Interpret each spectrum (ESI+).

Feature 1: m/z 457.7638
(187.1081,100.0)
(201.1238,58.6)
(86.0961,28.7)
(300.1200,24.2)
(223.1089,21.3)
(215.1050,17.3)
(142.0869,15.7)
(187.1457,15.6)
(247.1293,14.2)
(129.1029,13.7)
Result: Small ions: 86.0961 C5H12N+. Often a marker: 86.0961 (leucine or isoleucine immonium); isomers are possible. Eluted at 3.7 min.

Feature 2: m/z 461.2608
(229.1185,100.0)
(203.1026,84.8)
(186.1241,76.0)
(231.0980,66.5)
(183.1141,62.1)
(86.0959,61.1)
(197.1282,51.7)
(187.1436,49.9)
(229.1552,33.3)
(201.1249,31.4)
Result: Ion C20H37N4O8+, likely [M+H]+ of C20H36N4O8; structure open. A better scan would help confirm this. Eluted at 3.5 min.
Peaks: 231.0980 C9H15N2O5+; 229.1552 C11H21N2O3+; 229.1185 C10H17N2O4+; 203.1026 C8H15N2O4+; 201.1249 C12H15N3+•; 197.1282 C10H17N2O2+; 187.1436 C9H19N2O2+; 186.1241 C8H16N3O2+; 86.0959 C5H12N+
Structure candidates for C20H36N4O8 [M+H]+, most likely first: CC(C)CC(NC(=O)C(CCC(=O)O)NC(=O)C(NC(=O)C(N)C(C)C)C(C)O)C(=O)O (in silico) (7%); CCC(C)C(NC(=O)C(CCC(=O)O)NC(=O)C(NC(=O)C(N)C(C)C)C(C)O)C(=O)O (in silico) (5%); none of these (88%)

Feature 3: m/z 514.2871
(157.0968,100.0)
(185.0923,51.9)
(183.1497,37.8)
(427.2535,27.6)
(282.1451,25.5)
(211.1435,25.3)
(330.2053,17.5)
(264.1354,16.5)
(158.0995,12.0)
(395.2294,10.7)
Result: Ion C23H40N5O8+, likely [M+H]+ of C23H39N5O8; structure open. Eluted at 3.4 min.
Peaks: 427.2535 C20H35N4O6+ (loss of C3H5NO2); 395.2294 C19H31N4O5+ (loss of C4H9NO3); 330.2053 C20H28NO3+ (loss of C3H12N4O5); 282.1451 C13H20N3O4+; 211.1435 C11H19N2O2+; 185.0923 C8H13N2O3+; 183.1497 C10H19N2O+; 157.0968 C7H13N2O2+
Structure candidates for C23H39N5O8 [M+H]+, most likely first: CCC(C)C(NC(=O)C1CCCN1C(=O)C1CCCN1C(=O)C(N)CO)C(=O)NC(C(=O)O)C(C)O (in silico) (10%); CC(C)CC(NC(=O)C1CCCN1C(=O)C1CCCN1C(=O)C(N)CO)C(=O)NC(C(=O)O)C(C)O (in silico) (6%); none of these (84%)

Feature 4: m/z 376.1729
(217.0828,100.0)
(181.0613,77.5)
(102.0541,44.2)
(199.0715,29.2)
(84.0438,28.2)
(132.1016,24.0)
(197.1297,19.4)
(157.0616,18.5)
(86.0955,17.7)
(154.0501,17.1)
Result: Ion C15H26N3O8+, likely [M+H]+ of C15H25N3O8; structure open. Eluted at 3.2 min.
Peaks: 199.0715 C8H11N2O4+ (loss of C7H15NO4); 181.0613 C8H9N2O3+ (loss of C7H17NO5); 154.0501 C7H8NO3+; 132.1016 C6H14NO2+; 102.0541 C4H8NO2+; 86.0955 C5H12N+; 84.0438 C4H6NO+
Structure candidates for C15H25N3O8 [M+H]+, most likely first: Asp-Glu-Leu, CC(C)CC(NC(=O)C(CCC(=O)O)NC(=O)C(N)CC(=O)O)C(=O)O (10%); Asp-Glu-Ile, CCC(C)C(NC(=O)C(CCC(=O)O)NC(=O)C(N)CC(=O)O)C(=O)O (7%); Glu-Asp-Ile, CCC(C)C(NC(=O)C(CC(=O)O)NC(=O)C(N)CCC(=O)O)C(=O)O (4%); none of these (79%)

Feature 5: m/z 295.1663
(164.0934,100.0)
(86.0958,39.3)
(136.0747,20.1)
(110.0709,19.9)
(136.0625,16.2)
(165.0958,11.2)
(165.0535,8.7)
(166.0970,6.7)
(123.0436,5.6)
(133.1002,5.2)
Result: [M+H]+ of C15H22N2O4; a weak lead is H-Leu-Tyr-OH, CC(C)CC(N)C(=O)NC(Cc1ccc(O)cc1)C(=O)O or something close to it. Eluted at 3.3 min.
Peaks: 165.0535 C9H9O3+ (loss of C6H14N2O); 164.0934 C9H12N2O+•; 136.0747 C8H10NO+ (loss of C7H13NO3); 136.0625 C7H8N2O+•; 133.1002 C10H13+ (loss of C5H10N2O4); 123.0436 C7H7O2+ (loss of C8H16N2O2); 86.0958 C5H12N+
Structure candidates for C15H22N2O4 [M+H]+, most likely first: H-Leu-Tyr-OH, CC(C)CC(N)C(=O)NC(Cc1ccc(O)cc1)C(=O)O (14%); Ile-Tyr, CCC(C)C(N)C(=O)NC(Cc1ccc(O)cc1)C(=O)O (8%); 2-(6-aminohexanoylamino)-3-(4-hydroxyphenyl)propanoic acid, NCCCCCC(=O)NC(Cc1ccc(O)cc1)C(=O)O (4%); none of these (74%)

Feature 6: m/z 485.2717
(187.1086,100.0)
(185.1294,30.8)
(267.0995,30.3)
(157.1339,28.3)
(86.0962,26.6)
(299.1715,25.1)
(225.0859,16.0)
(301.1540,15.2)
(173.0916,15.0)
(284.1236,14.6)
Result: Ion C21H37N6O7+, likely [M+H]+ of C21H36N6O7; structure open. Eluted at 3.3 min.

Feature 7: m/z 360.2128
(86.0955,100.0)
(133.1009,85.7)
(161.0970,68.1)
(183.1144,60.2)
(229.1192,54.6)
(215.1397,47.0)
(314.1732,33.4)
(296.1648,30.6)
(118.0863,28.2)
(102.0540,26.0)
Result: Composition C16H30N3O6+; not identified further. A better scan would help confirm this. Eluted at 3.7 min.

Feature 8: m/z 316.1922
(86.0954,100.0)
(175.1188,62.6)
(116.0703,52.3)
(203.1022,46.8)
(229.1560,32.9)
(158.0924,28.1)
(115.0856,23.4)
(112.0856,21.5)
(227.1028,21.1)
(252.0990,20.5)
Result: Ion formula probably C19H26NO3+. This spectrum alone may not be enough to confirm it. Some main peaks are unassigned, so the spectrum may be mixed. Eluted at 3.3 min.

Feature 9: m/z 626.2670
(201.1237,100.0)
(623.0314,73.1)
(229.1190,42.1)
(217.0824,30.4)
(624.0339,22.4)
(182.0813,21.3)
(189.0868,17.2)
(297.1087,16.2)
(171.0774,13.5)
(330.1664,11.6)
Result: [M+H]+ of C27H39N5O12; a weak lead is CC(C)CC(NC(=O)C(N)CC(=O)O)C(=O)NC(C(=O)NC(CC(=O)O)C(=O)NC(Cc1ccc(O)cc1)C(=O)O)C(C)O or something close to it. Eluted at 3.8 min.
Peaks: 330.1664 C14H24N3O6+; 297.1087 C13H17N2O6+; 229.1190 C10H17N2O4+; 217.0824 C8H13N2O5+; 201.1237 C9H17N2O3+; 189.0868 C7H13N2O4+; 182.0813 C9H12NO3+
Structure candidates for C27H39N5O12 [M+H]+, most likely first: CC(C)CC(NC(=O)C(N)CC(=O)O)C(=O)NC(C(=O)NC(CC(=O)O)C(=O)NC(Cc1ccc(O)cc1)C(=O)O)C(C)O (56%); none of these (44%)

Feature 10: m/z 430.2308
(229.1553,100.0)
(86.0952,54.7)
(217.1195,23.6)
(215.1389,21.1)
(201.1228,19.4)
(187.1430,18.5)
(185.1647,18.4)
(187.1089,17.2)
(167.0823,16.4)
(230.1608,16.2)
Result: Ion C18H32N5O7+, likely [M+H]+ of C18H31N5O7; structure open. A better scan would help confirm this. Eluted at 3.4 min.
Peaks: 229.1553 C11H21N2O3+; 215.1389 C10H19N2O3+; 201.1228 C9H17N2O3+; 187.1430 C9H19N2O2+; 185.1647 C10H21N2O+

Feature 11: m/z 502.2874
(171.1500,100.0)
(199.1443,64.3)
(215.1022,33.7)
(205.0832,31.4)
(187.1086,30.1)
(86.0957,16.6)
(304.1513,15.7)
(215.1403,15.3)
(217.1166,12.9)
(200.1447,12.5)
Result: Ion formula probably C22H40N5O8+. This ion alone may not settle the call. Eluted at 3.5 min.

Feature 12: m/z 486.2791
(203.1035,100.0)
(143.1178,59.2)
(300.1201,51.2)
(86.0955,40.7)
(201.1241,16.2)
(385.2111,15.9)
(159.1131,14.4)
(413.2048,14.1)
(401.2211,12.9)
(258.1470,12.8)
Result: Small ions: 143.1178 C7H15N2O+. Eluted at 3.9 min.

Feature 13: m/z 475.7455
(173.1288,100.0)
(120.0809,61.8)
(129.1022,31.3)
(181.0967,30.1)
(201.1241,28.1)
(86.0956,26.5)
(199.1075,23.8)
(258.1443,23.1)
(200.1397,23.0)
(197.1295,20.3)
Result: Small ions: 129.1022 C6H13N2O+, 120.0809 C8H10N+, 86.0956 C5H12N+. Often a marker: 120.0809 (phenylalanine immonium), 86.0956 (leucine or isoleucine immonium); isomers are possible. Eluted at 3.6 min.

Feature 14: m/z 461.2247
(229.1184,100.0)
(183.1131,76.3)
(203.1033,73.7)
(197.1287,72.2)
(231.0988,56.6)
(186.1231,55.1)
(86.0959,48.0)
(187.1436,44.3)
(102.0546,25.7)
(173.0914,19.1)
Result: Ion C19H33N4O9+, likely [M+H]+ of C19H32N4O9; structure open. A better scan would help confirm this. Eluted at 3.5 min.
Peaks: 231.0988 C12H13N3O2+•; 229.1184 C10H17N2O4+; 203.1033 C8H15N2O4+; 197.1287 C10H17N2O2+; 187.1436 C9H19N2O2+; 186.1231 C8H16N3O2+; 183.1131 C9H15N2O2+; 173.0914 C7H13N2O3+; 102.0546 C4H8NO2+; 86.0959 C5H12N+

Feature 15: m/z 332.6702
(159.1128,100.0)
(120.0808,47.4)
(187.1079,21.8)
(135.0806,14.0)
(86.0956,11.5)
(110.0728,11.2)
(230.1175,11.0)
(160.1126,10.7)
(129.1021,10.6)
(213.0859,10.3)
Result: Small ions: 129.1021 C6H13N2O+, 120.0808 C8H10N+, 86.0956 C5H12N+. Often a marker: 120.0808 (phenylalanine immonium); isomers are possible. Eluted at 3.8 min.

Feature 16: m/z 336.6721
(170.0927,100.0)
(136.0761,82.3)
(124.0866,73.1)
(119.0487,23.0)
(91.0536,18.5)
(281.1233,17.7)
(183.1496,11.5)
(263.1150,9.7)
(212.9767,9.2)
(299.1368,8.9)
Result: Small ions: 136.0761 C8H10NO+, 124.0866 C6H10N3+, 91.0536 C7H7+. Often a marker: 136.0761 (tyrosine immonium), 91.0536 (benzyl or tropylium); isomers are possible. Eluted at 3.4 min.

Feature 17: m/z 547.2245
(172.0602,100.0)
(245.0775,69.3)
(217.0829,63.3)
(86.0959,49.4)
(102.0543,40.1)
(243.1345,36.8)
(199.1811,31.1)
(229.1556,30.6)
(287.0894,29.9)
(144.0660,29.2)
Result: Small ions: 144.0660 C6H10NO3+, 102.0543 C4H8NO2+, 86.0959 C5H12N+. Often a marker: 86.0959 (leucine or isoleucine immonium); isomers are possible. Eluted at 3.9 min.

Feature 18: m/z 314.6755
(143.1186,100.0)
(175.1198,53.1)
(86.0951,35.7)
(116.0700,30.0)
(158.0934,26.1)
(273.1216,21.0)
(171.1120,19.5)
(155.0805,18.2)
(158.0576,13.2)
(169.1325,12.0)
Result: Unassigned. Eluted at 3.2 min.

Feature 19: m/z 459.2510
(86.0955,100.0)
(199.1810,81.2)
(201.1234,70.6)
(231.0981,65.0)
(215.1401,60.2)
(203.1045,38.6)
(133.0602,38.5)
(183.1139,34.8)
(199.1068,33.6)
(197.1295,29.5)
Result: Small ions: 86.0955 C5H12N+. Often a marker: 86.0955 (leucine or isoleucine immonium); isomers are possible. Eluted at 3.7 min.

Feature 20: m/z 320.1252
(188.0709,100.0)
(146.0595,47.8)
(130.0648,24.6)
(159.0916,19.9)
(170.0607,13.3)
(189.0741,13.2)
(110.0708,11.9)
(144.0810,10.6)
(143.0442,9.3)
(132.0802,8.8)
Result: [M+H]+ of C15H17N3O5; a weak lead is aspartyltryptophan, NC(CC(=O)O)C(=O)NC(Cc1c[nH]c2ccccc12)C(=O)O or something close to it. Eluted at 3.6 min.
Peaks: 188.0709 C11H10NO2+ (loss of C4H8N2O3); 170.0607 C11H8NO+ (loss of C4H10N2O4); 159.0916 C10H11N2+ (loss of C5H7NO5); 146.0595 C9H8NO+ (loss of C6H10N2O4); 144.0810 C10H10N+ (loss of C5H8N2O5); 143.0442 C5H7N2O3+ (loss of C10H11NO2); 132.0802 C9H10N+ (loss of C6H8N2O5); 130.0648 C9H8N+ (loss of C6H10N2O5); 110.0708 C5H8N3+
Structure candidates for C15H17N3O5 [M+H]+, most likely first: aspartyltryptophan, NC(CC(=O)O)C(=O)NC(Cc1c[nH]c2ccccc12)C(=O)O (60%); NC(CC(=O)NC(Cc1c[nH]c2ccccc12)C(=O)O)C(=O)O (4%); none of these (36%)

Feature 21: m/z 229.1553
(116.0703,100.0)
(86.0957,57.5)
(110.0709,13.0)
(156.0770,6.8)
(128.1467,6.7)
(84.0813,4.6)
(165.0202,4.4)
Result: [M+H]+ of C11H20N2O3; a weak lead is H-Ile-Pro-OH, CCC(C)C(N)C(=O)N1CCCC1C(=O)O or something close to it. Eluted at 3.1 min.
Peaks: 116.0703 C5H10NO2+ (loss of C6H11NO); 86.0957 C5H12N+ (loss of C6H9NO3); 84.0813 C5H10N+ (loss of C6H11NO3)
Structure candidates for C11H20N2O3 [M+H]+, most likely first: H-Ile-Pro-OH, CCC(C)C(N)C(=O)N1CCCC1C(=O)O (18%); Leucylproline, CC(C)CC(N)C(=O)N1CCCC1C(=O)O (14%); none of these (68%)

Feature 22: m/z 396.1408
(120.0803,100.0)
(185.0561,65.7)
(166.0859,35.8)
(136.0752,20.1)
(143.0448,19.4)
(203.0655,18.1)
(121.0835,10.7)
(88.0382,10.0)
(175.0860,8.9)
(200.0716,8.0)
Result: [M+H]+ of C17H21N3O8; a weak lead is Asp-Asp-Phe, NC(CC(=O)O)C(=O)NC(CC(=O)O)C(=O)NC(Cc1ccccc1)C(=O)O or something close to it. Likely class: Polypeptides. Eluted at 3.4 min.
Peaks: 203.0655 C7H11N2O5+ (loss of C10H11NO3); 185.0561 C7H9N2O4+; 175.0860 C10H11N2O+; 166.0859 C9H12NO2+; 143.0448 C5H7N2O3+; 136.0752 C8H10NO+; 120.0803 C8H10N+
Structure candidates for C17H21N3O8 [M+H]+, most likely first: Asp-Asp-Phe, NC(CC(=O)O)C(=O)NC(CC(=O)O)C(=O)NC(Cc1ccccc1)C(=O)O (62%); none of these (38%)

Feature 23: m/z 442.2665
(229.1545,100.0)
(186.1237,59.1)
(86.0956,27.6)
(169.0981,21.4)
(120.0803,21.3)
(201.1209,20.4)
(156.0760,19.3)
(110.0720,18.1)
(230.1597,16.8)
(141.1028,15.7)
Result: Ion C20H36N5O6+, likely [M+H]+ of C20H35N5O6; structure open. Eluted at 3.8 min.
Peaks: 229.1545 C11H21N2O3+; 186.1237 C8H16N3O2+; 156.0760 C6H10N3O2+; 141.1028 C7H13N2O+; 120.0803 C8H10N+; 110.0720 C5H8N3+; 86.0956 C5H12N+
Structure candidates for C20H35N5O6 [M+H]+, most likely first: CCC(C)C(NC(=O)C1CCCN1C(=O)C(NC(=O)C(N)CC(N)=O)C(C)C)C(=O)O (in silico) (11%); CC(C)CC(NC(=O)C1CCCN1C(=O)C(NC(=O)C(N)CC(N)=O)C(C)C)C(=O)O (in silico) (7%); none of these (82%)

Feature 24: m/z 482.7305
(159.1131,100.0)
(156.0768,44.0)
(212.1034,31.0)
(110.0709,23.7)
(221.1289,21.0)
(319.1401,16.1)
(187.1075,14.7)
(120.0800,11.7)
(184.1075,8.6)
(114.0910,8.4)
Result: Small ions: 120.0800 C8H10N+, 114.0910 C6H12NO+, 110.0709 C5H8N3+. Often a marker: 110.0709 (histidine immonium); isomers are possible. Eluted at 3.8 min.

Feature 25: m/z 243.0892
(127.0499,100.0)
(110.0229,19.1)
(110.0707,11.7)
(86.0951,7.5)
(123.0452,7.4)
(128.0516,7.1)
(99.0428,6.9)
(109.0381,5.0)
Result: Small ions: 127.0499 C5H7N2O2+, 110.0707 C5H8N3+, 110.0229 C5H4NO2+. Eluted at 1.8 min.

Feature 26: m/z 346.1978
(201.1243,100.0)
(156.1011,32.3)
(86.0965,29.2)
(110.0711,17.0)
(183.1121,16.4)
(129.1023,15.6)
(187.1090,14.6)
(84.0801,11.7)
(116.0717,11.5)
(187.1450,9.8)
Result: Composition C15H28N3O6+; not identified further. Eluted at 3.6 min.

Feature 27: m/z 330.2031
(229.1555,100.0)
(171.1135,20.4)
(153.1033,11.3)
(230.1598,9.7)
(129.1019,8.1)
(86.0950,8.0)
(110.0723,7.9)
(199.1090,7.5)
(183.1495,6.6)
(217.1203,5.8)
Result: Composition C15H28N3O5+; not identified further. A better scan would help confirm this. Eluted at 3.3 min.

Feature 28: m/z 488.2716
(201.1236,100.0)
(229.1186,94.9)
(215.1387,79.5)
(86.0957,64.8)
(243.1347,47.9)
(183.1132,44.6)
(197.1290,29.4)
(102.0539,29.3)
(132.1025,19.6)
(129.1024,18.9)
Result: Ion formula probably C21H38N5O8+. Eluted at 3.8 min.
Peaks: 229.1186 C10H17N2O4+; 215.1387 C10H19N2O3+; 201.1236 C9H17N2O3+; 197.1290 C10H17N2O2+; 183.1132 C9H15N2O2+; 132.1025 C6H14NO2+; 129.1024 C6H13N2O+; 102.0539 C4H8NO2+; 86.0957 C5H12N+

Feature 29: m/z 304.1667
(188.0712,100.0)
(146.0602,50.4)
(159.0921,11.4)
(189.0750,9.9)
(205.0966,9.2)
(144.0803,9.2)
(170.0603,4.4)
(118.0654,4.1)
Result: [M+H]+ of C16H21N3O3; a weak lead is Val-trp, CC(C)C(N)C(=O)NC(Cc1c[nH]c2ccccc12)C(=O)O or something close to it. Eluted at 3.8 min.
Peaks: 205.0966 C11H13N2O2+ (loss of C5H9NO); 188.0712 C11H10NO2+ (loss of C5H12N2O); 170.0603 C11H8NO+ (loss of C5H14N2O2); 159.0921 C10H11N2+ (loss of C6H11NO3); 146.0602 C9H8NO+ (loss of C7H14N2O2); 144.0803 C10H10N+ (loss of C6H12N2O3); 118.0654 C8H8N+ (loss of C8H14N2O3)
Structure candidates for C16H21N3O3 [M+H]+, most likely first: Val-trp, CC(C)C(N)C(=O)NC(Cc1c[nH]c2ccccc12)C(=O)O (63%); 2-(2-aminopentanoylamino)-3-(1H-indol-3-yl)propanoic acid, CCCC(N)C(=O)NC(Cc1c[nH]c2ccccc12)C(=O)O (7%); tryptophylvaline, CC(C)C(NC(=O)C(N)Cc1c[nH]c2ccccc12)C(=O)O (4%); none of these (26%)

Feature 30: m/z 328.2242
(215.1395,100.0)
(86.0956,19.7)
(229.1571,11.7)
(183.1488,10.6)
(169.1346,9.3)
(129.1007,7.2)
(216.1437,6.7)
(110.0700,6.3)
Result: [M+H]+ of C16H29N3O4; a weak lead is CCC(C)C(NC(=O)C1CCCN1C(=O)C(N)C(C)C)C(=O)O or something close to it. Eluted at 3.7 min.
Peaks: 229.1571 C14H19N3+•; 215.1395 C10H19N2O3+ (loss of C6H11NO); 183.1488 C10H19N2O+ (loss of C6H11NO3); 86.0956 C5H12N+
Structure candidates for C16H29N3O4 [M+H]+, most likely first: Ile-Pro-Val, CCC(C)C(N)C(=O)N1CCCC1C(=O)NC(C(=O)O)C(C)C (30%); Diprotin B, CC(C)CC(NC(=O)C1CCCN1C(=O)C(N)C(C)C)C(=O)O (11%); Leu-Pro-Val, CC(C)CC(N)C(=O)N1CCCC1C(=O)NC(C(=O)O)C(C)C (7%); CCC(C)C(NC(=O)C1CCCN1C(=O)C(N)C(C)C)C(=O)O (5%); none of these (47%)

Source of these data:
Species: Kyphosus vaigiensis
Mass spectrometer: maXis
Preparation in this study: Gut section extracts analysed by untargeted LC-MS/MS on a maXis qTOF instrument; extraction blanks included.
Material: gut (foregut or midgut)
Treatment: Sargassum diet
Setting: farmed
Project: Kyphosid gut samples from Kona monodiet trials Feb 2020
